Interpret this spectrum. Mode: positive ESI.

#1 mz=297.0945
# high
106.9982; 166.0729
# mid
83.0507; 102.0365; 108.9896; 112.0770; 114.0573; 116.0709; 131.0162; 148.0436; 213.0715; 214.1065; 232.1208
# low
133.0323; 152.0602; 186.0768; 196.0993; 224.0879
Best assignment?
[M+H]+ of C10H20N2O4S2; best candidate, uncertain: Penicillamine disulfide, CC(C)(SSC(C)(C)C(N)C(=O)O)C(N)C(=O)O. Class: Carboxylic acids and derivatives. Estimated probability 0.58. Observed at 24 s.
Peak formulas, by exact mass: m/z 102.0365 C4H8NS+; m/z 106.9982 C3H7S2+; m/z 116.0709 C5H10NO2+; m/z 131.0162 C5H7O2S+; m/z 133.0323 C5H9O2S+; m/z 148.0436 C5H10NO2S+; m/z 166.0729 C6H16NS2+; m/z 186.0768 C8H12NO4+; m/z 214.1065 C10H16NO4+ (loss of H5NS2)
Possible structures for C10H20N2O4S2 [M+H]+ (probability): Penicillamine disulfide, CC(C)(SSC(C)(C)C(N)C(=O)O)C(N)C(=O)O 58%; none of these 42%

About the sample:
Organism: Mus musculus
MS platform: impact
Study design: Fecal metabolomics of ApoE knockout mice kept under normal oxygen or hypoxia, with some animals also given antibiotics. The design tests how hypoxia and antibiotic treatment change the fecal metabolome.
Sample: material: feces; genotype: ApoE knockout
Title: ApoE-Knockout Mice Hypoxia Antibiotics
Keywords: Fecal, Mouse, Hypoxia
